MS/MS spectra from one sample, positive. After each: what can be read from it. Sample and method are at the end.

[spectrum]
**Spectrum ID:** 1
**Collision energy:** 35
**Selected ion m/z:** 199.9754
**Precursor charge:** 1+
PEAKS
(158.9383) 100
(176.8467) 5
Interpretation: Likely inorganic or metal-containing ion. RT = 7.7 min

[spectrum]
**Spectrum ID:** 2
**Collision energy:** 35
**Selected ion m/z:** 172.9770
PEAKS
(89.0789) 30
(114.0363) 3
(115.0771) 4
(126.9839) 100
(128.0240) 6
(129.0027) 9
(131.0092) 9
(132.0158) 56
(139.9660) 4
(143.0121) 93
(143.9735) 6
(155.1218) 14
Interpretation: Likely inorganic or metal-containing ion. A better scan would help confirm this. RT = 7.7 min

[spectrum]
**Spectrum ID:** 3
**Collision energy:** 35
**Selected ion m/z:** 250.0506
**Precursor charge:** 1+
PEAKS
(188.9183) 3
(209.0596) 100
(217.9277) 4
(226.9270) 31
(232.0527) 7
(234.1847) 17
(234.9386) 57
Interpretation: Likely inorganic or metal-containing ion. A better scan would help confirm this. RT = 7.7 min

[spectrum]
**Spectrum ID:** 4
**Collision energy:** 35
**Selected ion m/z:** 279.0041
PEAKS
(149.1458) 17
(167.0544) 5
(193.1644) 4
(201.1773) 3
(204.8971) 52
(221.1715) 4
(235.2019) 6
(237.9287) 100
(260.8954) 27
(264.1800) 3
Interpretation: Likely inorganic or metal-containing ion. RT = 7.7 min

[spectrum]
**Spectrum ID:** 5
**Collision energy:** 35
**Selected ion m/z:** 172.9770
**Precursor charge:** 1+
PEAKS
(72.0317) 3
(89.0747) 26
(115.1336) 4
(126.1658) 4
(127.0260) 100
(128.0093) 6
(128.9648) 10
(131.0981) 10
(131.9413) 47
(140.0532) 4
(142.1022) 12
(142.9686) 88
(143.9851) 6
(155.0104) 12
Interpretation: Likely inorganic or metal-containing ion. A better scan would help confirm this. RT = 7.7 min

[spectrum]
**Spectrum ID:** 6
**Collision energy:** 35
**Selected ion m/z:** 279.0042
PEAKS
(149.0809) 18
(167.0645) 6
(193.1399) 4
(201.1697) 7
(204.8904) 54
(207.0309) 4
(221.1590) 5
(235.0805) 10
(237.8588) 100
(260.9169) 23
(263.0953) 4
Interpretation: Likely inorganic or metal-containing ion. A better scan would help confirm this. RT = 7.6 min

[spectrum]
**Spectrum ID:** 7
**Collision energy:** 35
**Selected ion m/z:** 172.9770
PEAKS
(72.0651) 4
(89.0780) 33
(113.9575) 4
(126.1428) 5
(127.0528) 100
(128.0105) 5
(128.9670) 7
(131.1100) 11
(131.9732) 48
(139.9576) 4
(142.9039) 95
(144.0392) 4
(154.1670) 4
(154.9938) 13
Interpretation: Likely inorganic or metal-containing ion. A better scan would help confirm this. RT = 7.7 min

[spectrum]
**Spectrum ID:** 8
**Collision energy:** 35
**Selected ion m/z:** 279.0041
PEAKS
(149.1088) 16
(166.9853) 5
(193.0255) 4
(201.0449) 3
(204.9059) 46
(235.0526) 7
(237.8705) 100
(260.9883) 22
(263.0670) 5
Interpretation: Likely inorganic or metal-containing ion. A better scan would help confirm this. RT = 7.7 min

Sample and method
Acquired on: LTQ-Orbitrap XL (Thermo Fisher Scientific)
This injection: blank injection
Project: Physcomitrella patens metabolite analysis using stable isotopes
